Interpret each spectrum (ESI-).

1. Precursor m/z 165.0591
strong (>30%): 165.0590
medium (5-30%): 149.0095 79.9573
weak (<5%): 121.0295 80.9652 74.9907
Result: Composition C6H13O3S-; not identified further.

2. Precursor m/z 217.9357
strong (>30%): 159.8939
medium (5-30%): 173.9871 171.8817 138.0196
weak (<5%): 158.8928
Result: Likely inorganic or metal-containing ion. Estimated probability 0.65.

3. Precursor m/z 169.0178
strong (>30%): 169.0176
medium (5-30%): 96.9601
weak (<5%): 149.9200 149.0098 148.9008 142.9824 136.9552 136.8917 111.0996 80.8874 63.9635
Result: Likely inorganic or metal-containing ion. Estimated probability 0.65.

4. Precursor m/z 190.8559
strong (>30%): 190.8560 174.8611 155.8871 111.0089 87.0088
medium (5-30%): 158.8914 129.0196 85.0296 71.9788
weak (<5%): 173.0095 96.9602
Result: Formula: undetermined. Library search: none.

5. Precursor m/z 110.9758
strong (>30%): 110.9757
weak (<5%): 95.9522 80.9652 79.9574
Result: Likely Methyl bisulfate, COS(=O)(=O)O (CH4O4S, [M-H]-). Likely class: Organic sulfuric acids and derivatives. Estimated probability 0.81.
Assigned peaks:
80.9652 = HO3S- loss of CH2O
110.9757 = CH3O4S- precursor
Structure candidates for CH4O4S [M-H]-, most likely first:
Methyl bisulfate, COS(=O)(=O)O 81%
none of these 19%

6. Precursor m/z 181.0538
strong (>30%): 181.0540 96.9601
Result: Composition C6H13O4S-; not identified further. Likely class: Organic sulfuric acids and derivatives. Estimated probability 0.97.
Assigned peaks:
96.9601 = HO4S- loss of C6H12
181.0540 = C6H13O4S- precursor

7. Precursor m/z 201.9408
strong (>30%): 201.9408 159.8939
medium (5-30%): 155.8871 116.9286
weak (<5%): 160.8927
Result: Likely inorganic or metal-containing ion. Estimated probability 0.80.

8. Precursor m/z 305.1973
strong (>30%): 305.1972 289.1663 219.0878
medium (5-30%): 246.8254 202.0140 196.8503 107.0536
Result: Ranked ion formulas (unconfirmed): C15H29O6-, score 0.28. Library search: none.

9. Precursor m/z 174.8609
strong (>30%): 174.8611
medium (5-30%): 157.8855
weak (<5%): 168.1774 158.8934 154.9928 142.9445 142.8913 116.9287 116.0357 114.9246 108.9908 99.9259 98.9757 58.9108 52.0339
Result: Likely inorganic or metal-containing ion. Estimated probability 0.65.

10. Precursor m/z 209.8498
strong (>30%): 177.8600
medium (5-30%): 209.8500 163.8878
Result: Likely inorganic or metal-containing ion. Estimated probability 0.80.

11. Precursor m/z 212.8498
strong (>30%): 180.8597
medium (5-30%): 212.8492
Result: Likely inorganic or metal-containing ion. Estimated probability 0.65.

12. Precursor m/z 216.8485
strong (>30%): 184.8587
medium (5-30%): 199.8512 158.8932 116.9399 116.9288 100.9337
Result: Likely inorganic or metal-containing ion. Estimated probability 0.65.

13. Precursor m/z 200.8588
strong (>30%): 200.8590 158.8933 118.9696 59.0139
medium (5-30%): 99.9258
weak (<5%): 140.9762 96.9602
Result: Likely inorganic or metal-containing ion. Estimated probability 0.65.

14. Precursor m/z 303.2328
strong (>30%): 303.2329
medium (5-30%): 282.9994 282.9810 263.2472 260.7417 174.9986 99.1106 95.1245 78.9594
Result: Best ion formula, uncertain: C20H31O2-. May be an in-source fragment.

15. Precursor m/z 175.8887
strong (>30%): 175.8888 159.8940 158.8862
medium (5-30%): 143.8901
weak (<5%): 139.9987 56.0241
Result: Likely inorganic or metal-containing ion. Estimated probability 0.65.

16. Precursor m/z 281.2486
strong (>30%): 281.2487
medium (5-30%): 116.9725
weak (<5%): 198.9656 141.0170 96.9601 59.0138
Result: Best ion formula, uncertain: C18H33O2-. May be an in-source fragment.
